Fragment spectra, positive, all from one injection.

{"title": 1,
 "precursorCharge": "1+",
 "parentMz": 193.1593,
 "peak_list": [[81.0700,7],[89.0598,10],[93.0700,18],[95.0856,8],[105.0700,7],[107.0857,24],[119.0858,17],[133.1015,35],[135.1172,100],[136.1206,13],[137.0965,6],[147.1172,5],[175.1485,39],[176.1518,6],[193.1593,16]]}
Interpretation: Likely formula C13H20O ([M+H]+, ion C13H21O+). Confidence 0.79. RT 3.7 min.
Peak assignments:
193.1593 precursor
175.1485 C13H19+ (loss of H2O)
147.1172 C11H15+ (loss of C2H6O)
137.0965 C9H13O+ (loss of C4H8)
135.1172 C10H15+ (loss of C3H6O)
133.1015 C10H13+ (loss of C3H8O)
119.0858 C9H11+ (loss of C4H10O)
107.0857 C8H11+ (loss of C5H10O)
105.0700 C8H9+ (loss of C5H12O)
95.0856 C7H11+ (loss of C6H10O)
93.0700 C7H9+
81.0700 C6H9+
Possible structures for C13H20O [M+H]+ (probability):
Ionone, CC(=O)C=CC1C(C)=CCCC1(C)C 0.05
1-(3-methyl-6-prop-1-en-2-ylcyclohex-2-en-1-yl)propan-2-one, C=C(C)C1CCC(C)=CC1CC(C)=O 0.05
pseudoionone, CC(=O)C=CC=C(C)CCC=C(C)C 0.04
something else 0.86

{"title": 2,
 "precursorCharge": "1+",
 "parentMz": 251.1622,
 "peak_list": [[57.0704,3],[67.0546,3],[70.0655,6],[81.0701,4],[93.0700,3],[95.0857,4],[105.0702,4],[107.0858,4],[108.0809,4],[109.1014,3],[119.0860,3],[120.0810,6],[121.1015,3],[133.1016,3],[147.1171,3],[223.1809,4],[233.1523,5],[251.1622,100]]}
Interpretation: Neutral losses: H2O to 233.1523. Fragments with one fitting formula: 109.1014 C8H13+, 95.0857 C7H11+, 81.0701 C6H9+, 70.0655 C4H8N+, 67.0546 C5H7+, 57.0704 C4H9+. Often a marker: 70.0655 (proline immonium); isomers are possible. Formula: undetermined. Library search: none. RT 3.7 min.

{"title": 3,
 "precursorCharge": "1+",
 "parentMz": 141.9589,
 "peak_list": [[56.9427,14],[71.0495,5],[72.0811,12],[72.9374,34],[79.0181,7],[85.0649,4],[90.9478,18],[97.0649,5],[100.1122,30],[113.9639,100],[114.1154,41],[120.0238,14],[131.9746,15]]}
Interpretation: Likely inorganic or metal-containing ion. Confidence 0.80. RT 3.7 min.

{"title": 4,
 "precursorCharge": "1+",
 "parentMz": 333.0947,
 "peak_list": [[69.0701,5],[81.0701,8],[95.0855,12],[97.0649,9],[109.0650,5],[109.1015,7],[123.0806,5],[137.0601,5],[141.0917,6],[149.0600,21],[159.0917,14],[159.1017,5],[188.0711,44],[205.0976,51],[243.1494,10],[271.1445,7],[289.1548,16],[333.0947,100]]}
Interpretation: Fragments with one fitting formula: 159.1017 C8H15O3+, 159.0917 C10H11N2+, 141.0917 C8H13O2+, 137.0601 C8H9O2+, 123.0806 C8H11O+, 109.1015 C8H13+, 109.0650 C7H9O+, 97.0649 C6H9O+, 95.0855 C7H11+, 81.0701 C6H9+, 69.0701 C5H9+. Often a marker: 159.0917 (tryptophan immonium); isomers are possible. Candidate ion formulas, none certain: C13H13N6O5+ (score 0.09, explains 81%). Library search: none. RT 3.7 min.

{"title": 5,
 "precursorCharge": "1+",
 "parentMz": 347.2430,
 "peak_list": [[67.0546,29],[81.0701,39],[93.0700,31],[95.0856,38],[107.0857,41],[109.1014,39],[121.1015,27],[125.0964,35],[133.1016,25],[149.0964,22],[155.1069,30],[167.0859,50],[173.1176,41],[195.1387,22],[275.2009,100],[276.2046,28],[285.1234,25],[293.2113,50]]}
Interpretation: Best ion formula, uncertain: C18H35O6+. Confidence 0.62. RT 3.7 min.
Peak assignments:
293.2113 C18H29O3+ (loss of 3 H2O)
275.2009 C18H27O2+ (loss of H8O4)
173.1176 C9H17O3+
167.0859 C13H11+
155.1069 C9H15O2+
149.0964 C10H13O+
133.1016 C10H13+
125.0964 C8H13O+
121.1015 C9H13+
109.1014 C8H13+
107.0857 C8H11+
95.0856 C7H11+
93.0700 C7H9+
81.0701 C6H9+
67.0546 C5H7+
Possible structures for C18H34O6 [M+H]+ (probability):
Phloionic acid, O=C(O)CCCCCCCC(O)C(O)CCCCCCCC(=O)O 0.32
something else 0.68

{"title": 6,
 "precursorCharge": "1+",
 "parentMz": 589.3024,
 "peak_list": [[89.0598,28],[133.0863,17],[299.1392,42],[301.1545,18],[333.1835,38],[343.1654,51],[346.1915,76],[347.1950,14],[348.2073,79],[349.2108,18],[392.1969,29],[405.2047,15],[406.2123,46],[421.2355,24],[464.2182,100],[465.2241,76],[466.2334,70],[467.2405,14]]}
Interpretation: Likely formula C33H40N4O6 ([M+H]+, ion C33H41N4O6+). Class: Tetrapyrroles and derivatives. Confidence 0.74. RT 3.7 min.
Peak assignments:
466.2334 C26H32N3O5+
464.2182 C26H30N3O5+
421.2355 C25H31N3O3+•
406.2123 C24H28N3O3+
405.2047 C24H27N3O3+•
392.1969 C23H26N3O3+
348.2073 C22H26N3O+
346.1915 C22H24N3O+
343.1654 C19H23N2O4+
333.1835 C21H23N3O+•
301.1545 C17H21N2O3+
299.1392 C17H19N2O3+
Possible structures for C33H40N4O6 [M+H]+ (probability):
CC=C1C(=CC2=NC(=Cc3[nH]c(CC4NC(=O)C(CC)=C4C)c(C)c3CCC(=O)O)C(CCC(=O)O)=C2C)NC(=O)C1C (in silico) 0.10
something else 0.90

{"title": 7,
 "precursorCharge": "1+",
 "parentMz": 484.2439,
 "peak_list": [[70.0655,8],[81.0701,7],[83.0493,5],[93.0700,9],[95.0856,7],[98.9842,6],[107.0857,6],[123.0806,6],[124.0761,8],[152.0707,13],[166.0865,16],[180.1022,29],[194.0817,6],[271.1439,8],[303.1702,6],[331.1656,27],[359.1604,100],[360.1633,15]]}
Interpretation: Likely formula C26H33N3O6 ([M+H]+, ion C26H34N3O6+). Confidence 0.90. RT 3.7 min.
Peak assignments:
359.1604 C19H23N2O5+
331.1656 C18H23N2O4+
303.1702 C17H23N2O3+
271.1439 C16H19N2O2+
194.0817 C10H12NO3+
180.1022 C10H14NO2+
166.0865 C9H12NO2+
152.0707 C8H10NO2+
124.0761 C7H10NO+
123.0806 C8H11O+
107.0857 C8H11+
95.0856 C7H11+
93.0700 C7H9+
83.0493 C5H7O+
81.0701 C6H9+
70.0655 C4H8N+

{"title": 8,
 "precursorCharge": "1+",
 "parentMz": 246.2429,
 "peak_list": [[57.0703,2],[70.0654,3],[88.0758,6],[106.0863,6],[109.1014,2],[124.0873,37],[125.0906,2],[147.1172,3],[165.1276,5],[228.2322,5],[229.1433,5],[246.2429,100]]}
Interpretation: Composition C14H32NO2+; not identified further. RT 3.8 min.

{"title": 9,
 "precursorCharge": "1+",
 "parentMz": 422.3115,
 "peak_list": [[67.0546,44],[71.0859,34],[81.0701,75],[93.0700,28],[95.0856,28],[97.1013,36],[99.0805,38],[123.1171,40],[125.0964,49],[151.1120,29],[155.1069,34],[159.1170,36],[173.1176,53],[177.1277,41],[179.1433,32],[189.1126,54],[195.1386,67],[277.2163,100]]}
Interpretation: Likely the lipid MG 18:1;O3 (C21H40O7, [M+NH4]+). Confidence 0.84. RT 3.8 min.
Peak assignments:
277.2163 C18H29O2+
195.1386 C12H19O2+
189.1126 C9H17O4+
179.1433 C12H19O+
177.1277 C12H17O+
173.1176 C9H17O3+
159.1170 C12H15+
155.1069 C9H15O2+
151.1120 C10H15O+
125.0964 C8H13O+
123.1171 C9H15+
99.0805 C6H11O+
97.1013 C7H13+
95.0856 C7H11+
93.0700 C7H9+
81.0701 C6H9+
71.0859 C5H11+
67.0546 C5H7+

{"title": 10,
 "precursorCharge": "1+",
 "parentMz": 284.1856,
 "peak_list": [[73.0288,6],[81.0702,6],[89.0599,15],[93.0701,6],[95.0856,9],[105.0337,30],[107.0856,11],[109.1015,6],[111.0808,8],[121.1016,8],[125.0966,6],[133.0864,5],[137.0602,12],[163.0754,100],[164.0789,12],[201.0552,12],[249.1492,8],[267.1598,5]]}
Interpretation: Likely formula C15H22O4 ([M+NH4]+, ion C15H26NO4+). Some main peaks are unassigned, so the spectrum may be mixed. RT 3.8 min.

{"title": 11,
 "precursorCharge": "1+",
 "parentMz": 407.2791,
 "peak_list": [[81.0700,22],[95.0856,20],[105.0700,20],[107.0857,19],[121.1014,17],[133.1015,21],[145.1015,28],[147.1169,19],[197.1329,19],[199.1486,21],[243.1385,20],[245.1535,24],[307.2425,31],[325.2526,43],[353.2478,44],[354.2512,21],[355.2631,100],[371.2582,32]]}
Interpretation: Neutral losses: 2 H2O to 371.2582, 3 H2O to 353.2478. Fragments with one fitting formula: 147.1169 C11H15+, 145.1015 C11H13+, 133.1015 C10H13+, 121.1014 C9H13+, 107.0857 C8H11+, 105.0700 C8H9+, 95.0856 C7H11+, 81.0700 C6H9+. Formula: undetermined. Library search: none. RT 3.8 min.

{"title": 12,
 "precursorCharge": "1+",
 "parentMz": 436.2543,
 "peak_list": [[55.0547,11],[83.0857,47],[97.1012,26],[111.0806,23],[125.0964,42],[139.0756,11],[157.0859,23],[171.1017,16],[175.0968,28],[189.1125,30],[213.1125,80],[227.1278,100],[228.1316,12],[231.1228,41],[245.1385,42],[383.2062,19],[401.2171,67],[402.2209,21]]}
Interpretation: Best ion formula, uncertain: C20H38NO9+. RT 3.8 min.
Peak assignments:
401.2171 C20H33O8+ (loss of H2O + NH3)
383.2062 C20H31O7+ (loss of 2 H2O + NH3)
245.1385 C12H21O5+
231.1228 C11H19O5+
227.1278 C12H19O4+
213.1125 C11H17O4+
189.1125 C9H17O4+
175.0968 C8H15O4+
171.1017 C9H15O3+
157.0859 C8H13O3+
139.0756 C8H11O2+
125.0964 C8H13O+
111.0806 C7H11O+
97.1012 C7H13+
83.0857 C6H11+
55.0547 C4H7+

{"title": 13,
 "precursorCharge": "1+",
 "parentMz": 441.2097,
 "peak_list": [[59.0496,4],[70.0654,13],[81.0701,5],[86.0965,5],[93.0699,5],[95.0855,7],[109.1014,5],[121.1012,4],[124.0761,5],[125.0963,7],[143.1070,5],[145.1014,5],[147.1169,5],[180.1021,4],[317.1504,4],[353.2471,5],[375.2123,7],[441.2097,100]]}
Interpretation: Fragments with one fitting formula: 147.1169 C11H15+, 145.1014 C11H13+, 143.1070 C8H15O2+, 125.0963 C8H13O+, 124.0761 C7H10NO+, 121.1012 C9H13+, 109.1014 C8H13+, 95.0855 C7H11+, 93.0699 C7H9+, 86.0965 C5H12N+, 81.0701 C6H9+, 70.0654 C4H8N+, 59.0496 C3H7O+. Often a marker: 86.0965 (leucine or isoleucine immonium), 70.0654 (proline immonium); isomers are possible. Formula: undetermined. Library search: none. RT 3.9 min.

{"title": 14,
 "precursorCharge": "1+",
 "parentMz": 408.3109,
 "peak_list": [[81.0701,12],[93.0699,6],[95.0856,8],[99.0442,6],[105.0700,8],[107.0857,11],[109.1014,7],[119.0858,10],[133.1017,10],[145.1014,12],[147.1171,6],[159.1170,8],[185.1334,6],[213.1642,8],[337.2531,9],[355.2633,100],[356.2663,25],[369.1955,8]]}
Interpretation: [M+NH4]+ of C24H38O4; a weak lead is 7alpha-hydroxy-3-oxo-5beta-cholan-24-oate, CC(CCC(=O)O)C1CCC2C3C(O)CC4CC(=O)CCC4(C)C3CCC12C or something close to it. Confidence 0.66. RT 3.9 min.
Peak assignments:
355.2633 C24H35O2+ (loss of 2 H2O + NH3)
337.2531 C24H33O+ (loss of H9NO3)
213.1642 C16H21+
185.1334 C14H17+
159.1170 C12H15+
147.1171 C11H15+
145.1014 C11H13+
133.1017 C10H13+
119.0858 C9H11+
109.1014 C8H13+
107.0857 C8H11+
105.0700 C8H9+
99.0442 C5H7O2+
95.0856 C7H11+
93.0699 C7H9+
81.0701 C6H9+
Possible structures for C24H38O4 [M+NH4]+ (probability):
Apocholic acid, CC(CCC(=O)O)C1CCC2=C3CCC4CC(O)CCC4(C)C3CC(O)C21C 0.30
7alpha-hydroxy-3-oxo-5beta-cholan-24-oate, CC(CCC(=O)O)C1CCC2C3C(O)CC4CC(=O)CCC4(C)C3CCC12C 0.12
something else 0.58

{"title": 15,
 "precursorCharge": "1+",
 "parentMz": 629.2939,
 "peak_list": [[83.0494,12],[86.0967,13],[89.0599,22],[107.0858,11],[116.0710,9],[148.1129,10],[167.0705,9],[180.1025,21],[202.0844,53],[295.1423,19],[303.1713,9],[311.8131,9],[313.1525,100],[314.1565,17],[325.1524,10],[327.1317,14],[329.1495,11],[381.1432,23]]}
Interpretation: Best ion formula, uncertain: C33H42N4NaO7+. This ion alone may not settle the call. Confidence 0.79. RT 3.9 min.
Peak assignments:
381.1432 C19H22N2NaO5+
329.1495 C18H21N2O4+
327.1317 C16H20N2NaO4+
325.1524 C17H22N2NaO3+
313.1525 C16H22N2NaO3+
303.1713 C17H23N2O3+
295.1423 C16H20N2NaO2+
202.0844 C10H13NNaO2+
180.1025 C10H14NO2+
167.0705 C9H11O3+
148.1129 C10H14N+
116.0710 C5H10NO2+
107.0858 C8H11+
86.0967 C5H12N+
83.0494 C5H7O+

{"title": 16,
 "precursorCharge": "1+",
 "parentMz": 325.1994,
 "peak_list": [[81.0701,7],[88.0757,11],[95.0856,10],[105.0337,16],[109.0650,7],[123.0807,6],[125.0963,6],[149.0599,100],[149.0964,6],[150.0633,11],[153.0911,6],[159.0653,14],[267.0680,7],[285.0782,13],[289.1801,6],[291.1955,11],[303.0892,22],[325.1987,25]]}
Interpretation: Likely formula C16H30O5 ([M+Na]+, ion C16H30NaO5+). This ion alone may not settle the call. Confidence 0.74. RT 3.9 min.
Peak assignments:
325.1987 precursor
159.0653 C7H11O4+
153.0911 C9H13O2+
149.0964 C10H13O+
149.0599 C9H9O2+
125.0963 C8H13O+
123.0807 C8H11O+
109.0650 C7H9O+
105.0337 C7H5O+
95.0856 C7H11+
81.0701 C6H9+

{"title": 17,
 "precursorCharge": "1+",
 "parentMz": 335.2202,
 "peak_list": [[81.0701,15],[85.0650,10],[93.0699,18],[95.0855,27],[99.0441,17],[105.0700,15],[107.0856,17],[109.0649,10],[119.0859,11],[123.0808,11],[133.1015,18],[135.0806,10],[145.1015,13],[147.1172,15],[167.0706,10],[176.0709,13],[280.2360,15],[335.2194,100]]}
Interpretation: Fragments with one fitting formula: 167.0706 C9H11O3+, 147.1172 C11H15+, 145.1015 C11H13+, 135.0806 C9H11O+, 133.1015 C10H13+, 123.0808 C8H11O+, 119.0859 C9H11+, 109.0649 C7H9O+, 107.0856 C8H11+, 105.0700 C8H9+, 99.0441 C5H7O2+, 95.0855 C7H11+, 93.0699 C7H9+, 85.0650 C5H9O+, 81.0701 C6H9+. Formula: undetermined. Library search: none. RT 4.0 min.

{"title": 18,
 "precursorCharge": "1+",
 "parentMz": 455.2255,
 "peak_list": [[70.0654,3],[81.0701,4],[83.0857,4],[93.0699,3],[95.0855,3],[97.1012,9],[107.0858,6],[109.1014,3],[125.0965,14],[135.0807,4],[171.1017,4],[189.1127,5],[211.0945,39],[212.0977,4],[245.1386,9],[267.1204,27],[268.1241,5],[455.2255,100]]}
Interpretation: Best ion formula, uncertain: C21H36NaO9+. RT 4.0 min.
Peak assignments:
455.2255 precursor
267.1204 C12H20NaO5+
245.1386 C12H21O5+
211.0945 C9H16NaO4+
189.1127 C9H17O4+
171.1017 C9H15O3+
135.0807 C9H11O+
125.0965 C8H13O+
109.1014 C8H13+
107.0858 C8H11+
97.1012 C7H13+
95.0855 C7H11+
93.0699 C7H9+
83.0857 C6H11+
81.0701 C6H9+

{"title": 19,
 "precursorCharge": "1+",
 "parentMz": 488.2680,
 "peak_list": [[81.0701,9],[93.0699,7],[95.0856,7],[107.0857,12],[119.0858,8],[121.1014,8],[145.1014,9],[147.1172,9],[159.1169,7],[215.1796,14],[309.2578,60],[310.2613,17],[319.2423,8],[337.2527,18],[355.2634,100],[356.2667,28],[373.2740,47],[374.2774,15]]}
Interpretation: Likely formula C24H38O7S ([M+NH4]+, ion C24H42NO7S+). RT 4.0 min.

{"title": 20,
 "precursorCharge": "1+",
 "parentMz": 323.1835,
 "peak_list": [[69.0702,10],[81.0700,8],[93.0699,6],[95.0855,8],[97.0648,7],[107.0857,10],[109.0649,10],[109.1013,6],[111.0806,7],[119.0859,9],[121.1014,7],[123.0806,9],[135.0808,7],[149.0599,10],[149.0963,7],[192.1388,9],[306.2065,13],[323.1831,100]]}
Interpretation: Likely formula C16H28O5 ([M+Na]+, ion C16H28NaO5+). This ion alone may not settle the call. Confidence 0.82. RT 4.0 min.
Peak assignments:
323.1831 precursor
149.0963 C10H13O+
149.0599 C9H9O2+
135.0808 C9H11O+
123.0806 C8H11O+
121.1014 C9H13+
119.0859 C9H11+
111.0806 C7H11O+
109.1013 C8H13+
109.0649 C7H9O+
107.0857 C8H11+
97.0648 C6H9O+
95.0855 C7H11+
93.0699 C7H9+
81.0700 C6H9+
69.0702 C5H9+

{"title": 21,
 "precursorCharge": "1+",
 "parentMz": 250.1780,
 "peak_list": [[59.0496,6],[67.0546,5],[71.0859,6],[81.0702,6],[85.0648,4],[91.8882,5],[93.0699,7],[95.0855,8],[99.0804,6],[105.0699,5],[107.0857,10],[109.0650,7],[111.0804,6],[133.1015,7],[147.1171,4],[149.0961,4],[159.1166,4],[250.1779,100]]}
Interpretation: [M+Na]+ of C13H25NO2; a weak lead is 13-aminotridec-8-enoic acid, NCCCCC=CCCCCCCC(=O)O or something close to it. This ion alone may not settle the call. Confidence 0.59. RT 4.0 min.
Peak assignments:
250.1779 precursor
159.1166 C12H15+ (loss of CH10NNaO2)
149.0961 C10H13O+
147.1171 C11H15+
133.1015 C10H13+
111.0804 C7H11O+
109.0650 C7H9O+
107.0857 C8H11+
105.0699 C8H9+
99.0804 C6H11O+
95.0855 C7H11+
93.0699 C7H9+
85.0648 C5H9O+
81.0702 C6H9+
71.0859 C5H11+
67.0546 C5H7+
59.0496 C3H7O+

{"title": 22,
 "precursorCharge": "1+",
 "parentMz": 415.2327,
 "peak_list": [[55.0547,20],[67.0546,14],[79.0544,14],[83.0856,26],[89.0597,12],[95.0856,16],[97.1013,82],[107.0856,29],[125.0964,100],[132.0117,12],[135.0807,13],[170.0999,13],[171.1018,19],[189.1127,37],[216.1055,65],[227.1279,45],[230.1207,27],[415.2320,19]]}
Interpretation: Best ion formula, uncertain: C21H35O8+. Confidence 0.77. RT 4.0 min.
Peak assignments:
415.2320 precursor
227.1279 C12H19O4+
189.1127 C9H17O4+
171.1018 C9H15O3+
135.0807 C9H11O+
125.0964 C8H13O+
107.0856 C8H11+
97.1013 C7H13+
95.0856 C7H11+
89.0597 C4H9O2+
83.0856 C6H11+
79.0544 C6H7+
67.0546 C5H7+
55.0547 C4H7+

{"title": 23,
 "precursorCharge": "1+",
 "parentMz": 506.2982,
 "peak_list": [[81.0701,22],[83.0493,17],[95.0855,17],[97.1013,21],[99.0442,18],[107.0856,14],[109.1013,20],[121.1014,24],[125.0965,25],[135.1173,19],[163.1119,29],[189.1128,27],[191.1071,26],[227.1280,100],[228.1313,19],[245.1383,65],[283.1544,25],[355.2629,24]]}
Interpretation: Best ion formula, uncertain: C24H44NO10+. Confidence 0.88. RT 4.1 min.
Peak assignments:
283.1544 C15H23O5+
245.1383 C12H21O5+
227.1280 C12H19O4+
191.1071 C12H15O2+
189.1128 C9H17O4+
163.1119 C11H15O+
135.1173 C10H15+
125.0965 C8H13O+
121.1014 C9H13+
109.1013 C8H13+
107.0856 C8H11+
99.0442 C5H7O2+
97.1013 C7H13+
95.0855 C7H11+
83.0493 C5H7O+
81.0701 C6H9+

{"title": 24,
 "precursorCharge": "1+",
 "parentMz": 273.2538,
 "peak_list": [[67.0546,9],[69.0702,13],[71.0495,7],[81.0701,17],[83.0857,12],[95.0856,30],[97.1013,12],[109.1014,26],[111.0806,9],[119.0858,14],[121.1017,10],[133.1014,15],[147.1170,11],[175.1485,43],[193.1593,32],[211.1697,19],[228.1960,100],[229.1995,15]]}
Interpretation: Best ion formula, uncertain: C15H33N2O2+. This spectrum alone may not be enough to confirm it. Confidence 0.67. RT 4.1 min.
Peak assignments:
228.1960 C13H26NO2+ (loss of C2H7N)
147.1170 C11H15+
133.1014 C10H13+
121.1017 C9H13+
119.0858 C9H11+
111.0806 C7H11O+
109.1014 C8H13+
97.1013 C7H13+
95.0856 C7H11+
83.0857 C6H11+
81.0701 C6H9+
71.0495 C4H7O+
69.0702 C5H9+
67.0546 C5H7+

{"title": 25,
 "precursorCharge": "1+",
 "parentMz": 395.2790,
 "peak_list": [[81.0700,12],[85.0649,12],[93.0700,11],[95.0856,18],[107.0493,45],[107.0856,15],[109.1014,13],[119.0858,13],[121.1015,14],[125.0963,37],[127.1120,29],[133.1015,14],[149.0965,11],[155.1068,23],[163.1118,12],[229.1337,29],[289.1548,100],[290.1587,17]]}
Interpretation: Best ion formula, uncertain: C23H39O5+. Confidence 0.78. RT 4.1 min.
Peak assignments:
163.1118 C11H15O+
155.1068 C9H15O2+
149.0965 C10H13O+
133.1015 C10H13+
127.1120 C8H15O+
125.0963 C8H13O+
121.1015 C9H13+
119.0858 C9H11+
109.1014 C8H13+
107.0856 C8H11+
107.0493 C7H7O+
95.0856 C7H11+
93.0700 C7H9+
85.0649 C5H9O+
81.0700 C6H9+

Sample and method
Species: Homo sapiens
MS platform: Q Exactive
Study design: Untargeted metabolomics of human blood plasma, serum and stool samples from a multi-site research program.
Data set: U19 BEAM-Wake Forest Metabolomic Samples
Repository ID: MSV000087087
